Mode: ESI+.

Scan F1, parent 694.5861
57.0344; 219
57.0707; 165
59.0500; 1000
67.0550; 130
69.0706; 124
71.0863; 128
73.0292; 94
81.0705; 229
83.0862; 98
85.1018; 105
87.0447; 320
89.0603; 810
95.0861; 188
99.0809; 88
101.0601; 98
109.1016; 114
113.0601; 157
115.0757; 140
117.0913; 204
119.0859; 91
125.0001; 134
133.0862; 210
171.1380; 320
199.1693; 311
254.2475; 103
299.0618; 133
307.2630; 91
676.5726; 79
Fragments with one fitting formula: 119.0859 C9H11+, 117.0913 C6H13O2+, 115.0757 C6H11O2+, 113.0601 C6H9O2+, 109.1016 C8H13+, 101.0601 C5H9O2+, 99.0809 C6H11O+, 95.0861 C7H11+, 89.0603 C4H9O2+, 87.0447 C4H7O2+, 85.1018 C6H13+, 83.0862 C6H11+, 81.0705 C6H9+, 73.0292 C3H5O2+, 71.0863 C5H11+, 69.0706 C5H9+, 67.0550 C5H7+, 59.0500 C3H7O+, 57.0707 C4H9+, 57.0344 C3H5O+. Commonly read as 89.0603 (polyethylene glycol unit), though other structures fit. Retention 35.7 min.

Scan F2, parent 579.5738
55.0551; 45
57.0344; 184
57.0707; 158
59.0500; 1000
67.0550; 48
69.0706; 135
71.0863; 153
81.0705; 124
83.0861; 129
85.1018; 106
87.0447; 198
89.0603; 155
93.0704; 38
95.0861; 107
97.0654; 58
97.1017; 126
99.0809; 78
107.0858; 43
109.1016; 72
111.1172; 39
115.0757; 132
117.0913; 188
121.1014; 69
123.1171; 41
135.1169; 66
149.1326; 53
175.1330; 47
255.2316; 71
Fragments with one fitting formula: 149.1326 C11H17+, 135.1169 C10H15+, 121.1014 C9H13+, 117.0913 C6H13O2+, 115.0757 C6H11O2+, 109.1016 C8H13+, 99.0809 C6H11O+, 97.1017 C7H13+, 97.0654 C6H9O+, 95.0861 C7H11+, 89.0603 C4H9O2+, 87.0447 C4H7O2+, 85.1018 C6H13+, 83.0861 C6H11+, 81.0705 C6H9+, 71.0863 C5H11+, 69.0706 C5H9+, 59.0500 C3H7O+, 57.0707 C4H9+, 57.0344 C3H5O+. Commonly read as 89.0603 (polyethylene glycol unit), though other structures fit. Retention 35.7 min.

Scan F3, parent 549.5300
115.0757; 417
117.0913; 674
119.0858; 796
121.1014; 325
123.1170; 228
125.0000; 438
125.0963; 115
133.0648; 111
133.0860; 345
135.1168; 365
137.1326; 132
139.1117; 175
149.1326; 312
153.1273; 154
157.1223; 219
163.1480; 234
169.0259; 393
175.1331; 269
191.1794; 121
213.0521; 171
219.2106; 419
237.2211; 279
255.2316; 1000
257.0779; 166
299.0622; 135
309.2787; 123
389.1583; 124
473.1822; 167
Fragments with one fitting formula: 149.1326 C11H17+, 137.1326 C10H17+, 135.1168 C10H15+, 123.1170 C9H15+, 121.1014 C9H13+, 119.0858 C9H11+, 117.0913 C6H13O2+, 115.0757 C6H11O2+. Retention 35.7 min.

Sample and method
Organism: Theonella swinhoei
Acquired on: Q Exactive
Preparation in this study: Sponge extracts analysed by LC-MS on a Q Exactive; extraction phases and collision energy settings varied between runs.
Title: Theonella swinhoei (white chemotype)
MassIVE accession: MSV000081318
